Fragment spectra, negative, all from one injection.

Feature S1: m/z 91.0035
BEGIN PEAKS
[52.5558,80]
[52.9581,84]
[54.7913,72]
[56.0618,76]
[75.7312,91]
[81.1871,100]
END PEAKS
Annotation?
Composition C2H3O4-; not identified further. A better scan would help confirm this. Some main peaks are unassigned, so the spectrum may be mixed. RT 1.7 min. Energy setting: 35.

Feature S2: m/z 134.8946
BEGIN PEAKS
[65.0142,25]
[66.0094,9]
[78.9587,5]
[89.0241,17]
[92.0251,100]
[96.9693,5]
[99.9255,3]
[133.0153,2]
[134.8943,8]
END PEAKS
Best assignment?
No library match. No formula scored well. The spectrum may be mixed. RT 1.7 min. Energy setting: 35.

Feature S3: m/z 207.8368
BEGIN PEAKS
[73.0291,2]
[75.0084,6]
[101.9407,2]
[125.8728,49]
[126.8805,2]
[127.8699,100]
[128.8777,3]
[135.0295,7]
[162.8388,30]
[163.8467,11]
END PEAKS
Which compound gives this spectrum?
Likely inorganic or metal-containing ion. RT 1.7 min. Energy setting: 35.

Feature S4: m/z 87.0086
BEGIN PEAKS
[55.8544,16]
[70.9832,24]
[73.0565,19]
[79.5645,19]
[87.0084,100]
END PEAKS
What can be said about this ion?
Best ion formula, uncertain: C3H3O3-. This ion alone may not settle the call. RT 1.7 min. Energy setting: 35.

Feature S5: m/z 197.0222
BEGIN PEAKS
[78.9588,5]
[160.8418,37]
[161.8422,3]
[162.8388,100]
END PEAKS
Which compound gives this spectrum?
Likely inorganic or metal-containing ion. The spectrum may be mixed. RT 1.8 min. Energy setting: 35.

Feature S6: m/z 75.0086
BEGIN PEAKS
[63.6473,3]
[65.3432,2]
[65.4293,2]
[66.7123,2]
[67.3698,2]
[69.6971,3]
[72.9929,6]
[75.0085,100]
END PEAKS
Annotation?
Composition C2H3O3-; not identified further. A better scan would help confirm this. RT 1.8 min. Energy setting: 35.

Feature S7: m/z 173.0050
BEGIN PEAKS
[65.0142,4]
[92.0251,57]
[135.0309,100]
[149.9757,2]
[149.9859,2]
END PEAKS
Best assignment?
Best ion formula, uncertain: C5H4ClN4O-. The selected precursor is its M+2 isotope peak. RT 1.8 min. Energy setting: 35.

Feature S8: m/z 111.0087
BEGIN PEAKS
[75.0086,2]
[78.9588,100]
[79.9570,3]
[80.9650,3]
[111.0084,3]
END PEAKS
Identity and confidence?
Composition C5H3O3-; not identified further. Possibly formed in the source. Some main peaks are unassigned, so the spectrum may be mixed. The spectrum may be mixed. RT 1.8 min. Energy setting: 35.

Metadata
Organism or sample type: Homo sapiens
Mass spectrometer: Thermo Fusion Tribrid Orbitrap
Treatment: before FMT-AID
Clinical group: ulcerative colitis
Material: colon biopsy
Run details: factor: Pre-FMT; sample source: Biopsy
Study: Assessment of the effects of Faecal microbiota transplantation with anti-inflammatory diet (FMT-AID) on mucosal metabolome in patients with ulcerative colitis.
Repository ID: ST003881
